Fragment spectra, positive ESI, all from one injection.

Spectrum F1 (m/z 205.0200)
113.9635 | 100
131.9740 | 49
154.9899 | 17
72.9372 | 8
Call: Reads as inorganic or metal-containing ion. Estimated probability 0.80. Eluted at 2.4 min.

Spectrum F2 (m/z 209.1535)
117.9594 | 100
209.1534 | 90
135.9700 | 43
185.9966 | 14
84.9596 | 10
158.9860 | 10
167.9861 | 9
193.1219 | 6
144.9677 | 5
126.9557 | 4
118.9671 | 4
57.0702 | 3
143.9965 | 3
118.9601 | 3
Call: Ion formula probably C13H21O2+. This spectrum alone may not be enough to confirm it. Much of the strong signal is not assigned to this ion. Eluted at 2.5 min.

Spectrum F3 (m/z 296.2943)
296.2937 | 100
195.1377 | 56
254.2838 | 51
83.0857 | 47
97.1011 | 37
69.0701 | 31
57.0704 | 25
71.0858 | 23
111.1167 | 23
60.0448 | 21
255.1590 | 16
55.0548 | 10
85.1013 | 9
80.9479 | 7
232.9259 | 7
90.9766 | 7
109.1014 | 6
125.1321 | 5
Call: Ion formula probably C19H38NO+. Estimated probability 0.51. Eluted at 2.5 min.
Peak formulas, by exact mass: m/z 55.0548 C4H7+ | m/z 57.0704 C4H9+ | m/z 60.0448 C2H6NO+ | m/z 69.0701 C5H9+ | m/z 71.0858 C5H11+ | m/z 83.0857 C6H11+ | m/z 85.1013 C6H13+ | m/z 97.1011 C7H13+ loss of C12H25NO | m/z 109.1014 C8H13+ loss of C11H25NO | m/z 111.1167 C8H15+ loss of C11H23NO | m/z 125.1321 C9H17+ loss of C10H21NO | m/z 254.2838 C17H36N+ loss of C2H2O | m/z 296.2937 precursor

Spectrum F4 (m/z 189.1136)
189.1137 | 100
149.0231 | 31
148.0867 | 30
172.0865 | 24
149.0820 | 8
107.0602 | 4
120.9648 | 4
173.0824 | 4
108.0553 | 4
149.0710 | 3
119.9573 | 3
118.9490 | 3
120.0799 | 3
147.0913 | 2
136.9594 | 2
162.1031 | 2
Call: Composition C10H13N4+; not identified further. Estimated probability 0.99. Eluted at 2.5 min.
Peak formulas, by exact mass: m/z 107.0602 C6H7N2+ loss of C4H6N2 | m/z 108.0553 C5H6N3+ loss of C5H7N | m/z 120.0799 C8H10N+ loss of C2H3N3 | m/z 147.0913 C9H11N2+ loss of CH2N2 | m/z 148.0867 C8H10N3+ loss of C2H3N | m/z 149.0820 C7H9N4+ loss of C3H4 | m/z 162.1031 C9H12N3+ loss of HCN | m/z 172.0865 C10H10N3+ loss of NH3 | m/z 173.0824 C9H9N4+ loss of CH4 | m/z 189.1137 precursor

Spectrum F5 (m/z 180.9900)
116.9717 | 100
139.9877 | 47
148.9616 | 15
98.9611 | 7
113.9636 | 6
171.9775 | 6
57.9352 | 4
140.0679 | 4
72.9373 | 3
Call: Reads as inorganic or metal-containing ion. Estimated probability 0.80. Eluted at 2.5 min.

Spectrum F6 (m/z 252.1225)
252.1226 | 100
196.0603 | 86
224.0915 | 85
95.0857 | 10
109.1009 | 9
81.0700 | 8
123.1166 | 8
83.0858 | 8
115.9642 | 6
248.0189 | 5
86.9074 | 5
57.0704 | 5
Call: [M+H]+ of C13H17NO4; a weak lead is CCOC(=O)c1cc(C(=O)OCC)c(C)nc1C or something close to it. Likely class: Pyridines and derivatives. Estimated probability 0.52. Eluted at 2.5 min.
Peak formulas, by exact mass: m/z 57.0704 C4H9+ loss of C9H9NO4 | m/z 81.0700 C6H9+ loss of C7H9NO4 | m/z 83.0858 C6H11+ loss of C7H7NO4 | m/z 95.0857 C7H11+ loss of C6H7NO4 | m/z 109.1009 C8H13+ loss of C5H5NO4 | m/z 123.1166 C9H15+ loss of C4H3NO4 | m/z 196.0603 C9H10NO4+ loss of C4H8 | m/z 224.0915 C11H14NO4+ loss of C2H4 | m/z 252.1226 precursor
Candidates for C13H17NO4 [M+H]+, with the chance of each: CCOC(=O)c1cc(C(=O)OCC)c(C)nc1C: 0.41 | diethyl 2-ethylpyridine-3,5-dicarboxylate, CCOC(=O)c1cnc(CC)c(C(=O)OCC)c1: 0.08 | not listed: 0.51

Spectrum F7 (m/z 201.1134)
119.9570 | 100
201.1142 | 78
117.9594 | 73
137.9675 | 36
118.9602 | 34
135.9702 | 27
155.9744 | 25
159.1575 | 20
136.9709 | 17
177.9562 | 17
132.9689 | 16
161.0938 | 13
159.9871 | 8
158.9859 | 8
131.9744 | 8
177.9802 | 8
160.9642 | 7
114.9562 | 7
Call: Reads as inorganic or metal-containing ion. Estimated probability 0.80. Eluted at 2.5 min.

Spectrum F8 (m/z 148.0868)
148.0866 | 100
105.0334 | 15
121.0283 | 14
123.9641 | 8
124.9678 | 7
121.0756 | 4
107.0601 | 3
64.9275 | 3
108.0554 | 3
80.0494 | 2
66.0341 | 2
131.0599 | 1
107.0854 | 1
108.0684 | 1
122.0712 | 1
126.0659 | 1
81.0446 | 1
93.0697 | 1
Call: Composition C8H10N3+; not identified further. A better scan would help confirm this. Eluted at 2.6 min.

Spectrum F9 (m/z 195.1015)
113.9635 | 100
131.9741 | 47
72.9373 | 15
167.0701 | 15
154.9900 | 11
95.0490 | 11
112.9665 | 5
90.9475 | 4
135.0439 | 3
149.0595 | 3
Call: Ion formula probably C11H15O3+. Much of the strong signal is not assigned to this ion. Eluted at 2.6 min.

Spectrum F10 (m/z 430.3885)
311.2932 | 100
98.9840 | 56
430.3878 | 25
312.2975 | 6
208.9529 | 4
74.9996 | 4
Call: [M]+ of C25H52NO4; a weak lead is bis(2-hydroxyethyl)-methyl-(2-octadecanoyloxyethyl)azanium, CCCCCCCCCCCCCCCCCC(=O)OCC[N+](C)(CCO)CCO or something close to it. A better scan would help confirm this. Estimated probability 0.56. Eluted at 2.6 min.
Peak formulas, by exact mass: m/z 311.2932 C20H39O2+ loss of C5H13NO2 | m/z 430.3878 precursor
Candidates, with the chance of each: bis(2-hydroxyethyl)-methyl-(2-octadecanoyloxyethyl)azanium, CCCCCCCCCCCCCCCCCC(=O)OCC[N+](C)(CCO)CCO as [M]+: 0.56 | 2-(2-prop-2-enoxyethoxy)ethyl octadecanoate, C=CCOCCOCCOC(=O)CCCCCCCCCCCCCCCCC as [M+NH4]+: 0.03 | 2-[2-[2-(methylamino)ethoxy]ethoxy]ethyl octadecanoate, CCCCCCCCCCCCCCCCCC(=O)OCCOCCOCCNC as [M+H]+: 0.03 | not listed: 0.38

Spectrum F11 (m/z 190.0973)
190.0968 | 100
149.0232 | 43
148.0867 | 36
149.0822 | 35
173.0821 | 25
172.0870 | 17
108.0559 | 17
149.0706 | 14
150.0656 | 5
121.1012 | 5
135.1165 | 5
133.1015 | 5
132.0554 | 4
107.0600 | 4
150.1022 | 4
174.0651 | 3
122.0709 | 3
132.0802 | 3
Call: Composition C10H12N3O+; not identified further. Estimated probability 1.00. Eluted at 2.6 min.
Peak formulas, by exact mass: m/z 107.0600 C6H7N2+ loss of C4H5NO | m/z 108.0559 C5H6N3+ loss of C5H6O | m/z 122.0709 C6H8N3+ loss of C4H4O | m/z 132.0554 C7H6N3+ loss of C3H6O | m/z 132.0802 C9H10N+ loss of CH2N2O | m/z 148.0867 C8H10N3+ loss of C2H2O | m/z 149.0706 C8H9N2O+ loss of C2H3N | m/z 150.0656 C7H8N3O+ loss of C3H4 | m/z 172.0870 C10H10N3+ loss of H2O | m/z 174.0651 C9H8N3O+ loss of CH4 | m/z 190.0968 precursor

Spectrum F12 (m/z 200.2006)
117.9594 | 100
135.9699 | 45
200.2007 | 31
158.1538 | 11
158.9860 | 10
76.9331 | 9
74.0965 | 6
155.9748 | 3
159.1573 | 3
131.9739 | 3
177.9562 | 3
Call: C12H26NO+; most likely C12H25NO as [M+H]+. No structure assigned. Much of the strong signal is not assigned to this ion. Eluted at 2.6 min.

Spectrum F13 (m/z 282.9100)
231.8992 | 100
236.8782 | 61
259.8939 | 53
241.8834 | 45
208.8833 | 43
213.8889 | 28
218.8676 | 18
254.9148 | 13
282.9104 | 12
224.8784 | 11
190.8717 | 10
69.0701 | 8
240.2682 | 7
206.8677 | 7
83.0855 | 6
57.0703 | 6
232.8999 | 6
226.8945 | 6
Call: Reads as inorganic or metal-containing ion. Estimated probability 0.80. Eluted at 2.6 min.

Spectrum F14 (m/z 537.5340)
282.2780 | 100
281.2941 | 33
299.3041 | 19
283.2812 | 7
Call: [M+H]+ of C34H68N2O2; a weak lead is N-[2-(hexadecanoylamino)ethyl]hexadecanamide, CCCCCCCCCCCCCCCC(=O)NCCNC(=O)CCCCCCCCCCCCCCC or something close to it. Likely class: Fatty Acyls. Estimated probability 0.51. Eluted at 2.6 min.
Peak formulas, by exact mass: m/z 281.2941 C18H37N2+ | m/z 282.2780 C18H36NO+ | m/z 299.3041 C18H39N2O+
Candidates for C34H68N2O2 [M+H]+, with the chance of each: N-[2-(hexadecanoylamino)ethyl]hexadecanamide, CCCCCCCCCCCCCCCC(=O)NCCNC(=O)CCCCCCCCCCCCCCC: 0.40 | not listed: 0.60

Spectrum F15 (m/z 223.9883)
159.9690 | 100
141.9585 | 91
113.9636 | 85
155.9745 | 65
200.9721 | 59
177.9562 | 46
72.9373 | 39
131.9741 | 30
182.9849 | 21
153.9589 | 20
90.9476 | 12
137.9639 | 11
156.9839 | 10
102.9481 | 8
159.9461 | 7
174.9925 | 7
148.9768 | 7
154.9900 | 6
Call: Reads as inorganic or metal-containing ion. Estimated probability 0.80. Eluted at 2.6 min.

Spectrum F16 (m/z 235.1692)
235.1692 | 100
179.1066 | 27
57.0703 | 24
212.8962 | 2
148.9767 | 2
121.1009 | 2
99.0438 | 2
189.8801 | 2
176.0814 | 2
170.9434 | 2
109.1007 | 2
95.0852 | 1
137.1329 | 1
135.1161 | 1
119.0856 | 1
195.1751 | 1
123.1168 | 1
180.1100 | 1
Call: [M+H]+ of C15H22O2; a weak lead is 3,5-Ditert-butyl-4-hydroxybenzaldehyde, CC(C)(C)c1cc(C=O)cc(C(C)(C)C)c1O or something close to it. Estimated probability 0.55. Eluted at 2.6 min.
Peak formulas, by exact mass: m/z 57.0703 C4H9+ loss of C11H14O2 | m/z 95.0852 C7H11+ loss of C8H12O2 | m/z 99.0438 C5H7O2+ loss of C10H16 | m/z 109.1007 C8H13+ loss of C7H10O2 | m/z 119.0856 C9H11+ loss of C6H12O2 | m/z 121.1009 C9H13+ loss of C6H10O2 | m/z 123.1168 C9H15+ loss of C6H8O2 | m/z 135.1161 C10H15+ loss of C5H8O2 | m/z 137.1329 C10H17+ loss of C5H6O2 | m/z 179.1066 C11H15O2+ loss of C4H8 | m/z 235.1692 precursor
Candidates for C15H22O2 [M+H]+, with the chance of each: 3,5-Ditert-butyl-4-hydroxybenzaldehyde, CC(C)(C)c1cc(C=O)cc(C(C)(C)C)c1O: 0.42 | 3,5-Di-tert-butylsalicylaldehyde, CC(C)(C)c1cc(C=O)c(O)c(C(C)(C)C)c1: 0.06 | not listed: 0.52

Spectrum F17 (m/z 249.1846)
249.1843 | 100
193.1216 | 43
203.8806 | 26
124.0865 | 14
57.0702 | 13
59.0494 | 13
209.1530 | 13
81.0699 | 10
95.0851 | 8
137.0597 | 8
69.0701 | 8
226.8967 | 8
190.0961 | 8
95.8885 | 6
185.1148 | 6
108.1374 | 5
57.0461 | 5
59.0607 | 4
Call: C16H25O2+; most likely C16H24O2 as [M+H]+. No structure assigned. Estimated probability 0.72. Eluted at 2.7 min.
Peak formulas, by exact mass: m/z 57.0702 C4H9+ loss of C12H16O2 | m/z 59.0494 C3H7O+ loss of C13H18O | m/z 69.0701 C5H9+ loss of C11H16O2 | m/z 81.0699 C6H9+ loss of C10H16O2 | m/z 95.0851 C7H11+ loss of C9H14O2 | m/z 137.0597 C8H9O2+ loss of C8H16 | m/z 193.1216 C12H17O2+ loss of C4H8 | m/z 209.1530 C13H21O2+ loss of C3H4 | m/z 249.1843 precursor
Candidates for C16H24O2 [M+H]+, with the chance of each: 3',5'-Bis(tert-butyl)-4'-hydroxyacetophenone, CC(=O)c1cc(C(C)(C)C)c(O)c(C(C)(C)C)c1: 0.39 | 1,4-dimethoxy-2,3,5-trimethyl-6-(3-methylbut-3-enyl)benzene, C=C(C)CCc1c(C)c(OC)c(C)c(C)c1OC: 0.05 | 7-tert-butyl-2,2,5-trimethyl-3,4-dihydrochromen-6-ol, Cc1c(O)c(C(C)(C)C)cc2c1CCC(C)(C)O2: 0.03 | not listed: 0.53

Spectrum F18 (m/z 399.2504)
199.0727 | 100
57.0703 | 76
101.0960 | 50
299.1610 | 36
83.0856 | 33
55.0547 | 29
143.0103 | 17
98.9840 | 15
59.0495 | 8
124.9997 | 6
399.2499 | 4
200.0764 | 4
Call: Tentatively Tri(butoxyethyl)phosphate, CCCCOCCOP(=O)(OCCOCCCC)OCCOCCCC (C18H39O7P, [M+H]+). Likely class: Organic phosphoric acids and derivatives. Estimated probability 0.50. Eluted at 2.7 min.
Peak formulas, by exact mass: m/z 55.0547 C4H7+ | m/z 57.0703 C4H9+ | m/z 59.0495 C3H7O+ | m/z 83.0856 C6H11+ | m/z 98.9840 H4O4P+ | m/z 101.0960 C6H13O+ | m/z 124.9997 C2H6O4P+ | m/z 143.0103 C2H8O5P+ | m/z 199.0727 C6H16O5P+ | m/z 299.1610 C12H28O6P+ loss of C6H12O | m/z 399.2499 precursor
Candidates for C18H39O7P [M+H]+, with the chance of each: Tri(butoxyethyl)phosphate, CCCCOCCOP(=O)(OCCOCCCC)OCCOCCCC: 0.50 | not listed: 0.50

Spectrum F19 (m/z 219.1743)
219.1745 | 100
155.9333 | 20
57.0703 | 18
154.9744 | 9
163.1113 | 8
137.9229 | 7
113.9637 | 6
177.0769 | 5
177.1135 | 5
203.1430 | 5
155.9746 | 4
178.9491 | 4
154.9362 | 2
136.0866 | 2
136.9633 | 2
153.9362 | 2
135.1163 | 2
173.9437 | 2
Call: C15H23O+; most likely C15H22O as [M+H]+. No structure assigned. Eluted at 2.7 min.

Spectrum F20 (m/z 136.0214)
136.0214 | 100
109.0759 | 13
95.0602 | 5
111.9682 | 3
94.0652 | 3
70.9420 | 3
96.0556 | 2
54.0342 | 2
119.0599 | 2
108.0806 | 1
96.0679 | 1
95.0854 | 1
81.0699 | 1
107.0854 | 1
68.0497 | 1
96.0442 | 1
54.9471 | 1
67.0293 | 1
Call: Ion formula probably C7H6NS+. This spectrum alone may not be enough to confirm it. Eluted at 2.7 min.

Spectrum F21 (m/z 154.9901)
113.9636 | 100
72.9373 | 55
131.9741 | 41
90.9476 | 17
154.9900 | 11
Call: Reads as inorganic or metal-containing ion. Estimated probability 0.80. Eluted at 2.7 min.

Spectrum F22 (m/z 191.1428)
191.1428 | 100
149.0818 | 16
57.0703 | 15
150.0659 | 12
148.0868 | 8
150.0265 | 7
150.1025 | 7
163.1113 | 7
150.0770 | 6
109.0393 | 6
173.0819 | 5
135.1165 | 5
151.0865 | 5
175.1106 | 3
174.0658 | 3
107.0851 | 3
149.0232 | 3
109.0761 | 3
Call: Composition C13H19O+; not identified further. A better scan would help confirm this. Eluted at 2.7 min.

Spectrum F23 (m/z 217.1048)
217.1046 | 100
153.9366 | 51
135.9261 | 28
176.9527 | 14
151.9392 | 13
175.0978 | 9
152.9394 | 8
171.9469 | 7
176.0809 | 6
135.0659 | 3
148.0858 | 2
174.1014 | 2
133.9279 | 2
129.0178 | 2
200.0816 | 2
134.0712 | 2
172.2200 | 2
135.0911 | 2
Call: Reads as inorganic or metal-containing ion. A better scan would help confirm this. Estimated probability 0.76. Eluted at 2.7 min.

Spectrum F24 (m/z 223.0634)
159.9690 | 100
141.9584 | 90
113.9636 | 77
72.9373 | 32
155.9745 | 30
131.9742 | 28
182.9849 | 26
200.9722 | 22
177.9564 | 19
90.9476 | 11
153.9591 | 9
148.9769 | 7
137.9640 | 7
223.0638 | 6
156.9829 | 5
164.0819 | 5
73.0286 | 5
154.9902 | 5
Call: Reads as inorganic or metal-containing ion. Estimated probability 0.80. Eluted at 2.8 min.

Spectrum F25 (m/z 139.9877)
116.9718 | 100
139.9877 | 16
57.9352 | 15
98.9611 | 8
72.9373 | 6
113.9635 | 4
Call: Reads as inorganic or metal-containing ion. Estimated probability 0.80. Eluted at 2.8 min.

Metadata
MS platform: Q Exactive
Study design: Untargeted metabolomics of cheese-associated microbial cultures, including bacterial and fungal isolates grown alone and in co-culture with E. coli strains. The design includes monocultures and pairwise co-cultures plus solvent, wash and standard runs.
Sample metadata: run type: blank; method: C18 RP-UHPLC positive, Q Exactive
Data set: cheese cultures - Jan 2018
Keywords: cheese, bacteria, fungi, untargeted
Repository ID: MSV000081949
